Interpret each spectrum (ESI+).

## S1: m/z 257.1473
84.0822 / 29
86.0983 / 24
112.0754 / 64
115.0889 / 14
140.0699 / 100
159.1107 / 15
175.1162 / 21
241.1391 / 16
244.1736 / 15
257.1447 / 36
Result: The ion is C12H21N2O4+. A better scan would help confirm this. Confidence 0.92. It comes off at 127 s.
Annotated peaks: 84.0822: C5H10N+ | 112.0754: C6H10NO+ | 140.0699: C7H10NO2+ | 159.1107: C7H15N2O2+ loss of C5H6O2

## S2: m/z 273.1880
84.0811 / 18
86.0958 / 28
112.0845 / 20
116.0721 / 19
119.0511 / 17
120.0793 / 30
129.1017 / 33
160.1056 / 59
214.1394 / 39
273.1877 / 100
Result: Likely formula C12H24N4O3 ([M+H]+, ion C12H25N4O3+). A better scan would help confirm this. Confidence 0.75. It comes off at 127 s.
Chance of each structure for C12H24N4O3 [M+H]+: CCC(C)C(NC(=O)CCCCNC(=N)N)C(=O)O (in silico) (0.09) | CC(C)CC(NC(=O)CCCCNC(=N)N)C(=O)O (in silico) (0.05) | none of these (0.86)
Annotated peaks: 84.0811: C5H10N+ | 86.0958: C5H12N+ | 112.0845: C5H10N3+ | 120.0793: C8H10N+ | 129.1017: C6H13N2O+ | 160.1056: C6H14N3O2+ | 273.1877: precursor

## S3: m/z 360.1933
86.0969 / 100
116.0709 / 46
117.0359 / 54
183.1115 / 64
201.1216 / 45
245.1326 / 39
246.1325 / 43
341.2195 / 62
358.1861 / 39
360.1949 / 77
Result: Small ions: 116.0709 C5H10NO2+, 86.0969 C5H12N+. It comes off at 127 s.

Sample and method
Source: Mus musculus
Acquired on: maXis
Preparation in this study: Extracts of mouse samples analysed by LC-MS on a maXis qTOF; extraction solvent blanks included.
Study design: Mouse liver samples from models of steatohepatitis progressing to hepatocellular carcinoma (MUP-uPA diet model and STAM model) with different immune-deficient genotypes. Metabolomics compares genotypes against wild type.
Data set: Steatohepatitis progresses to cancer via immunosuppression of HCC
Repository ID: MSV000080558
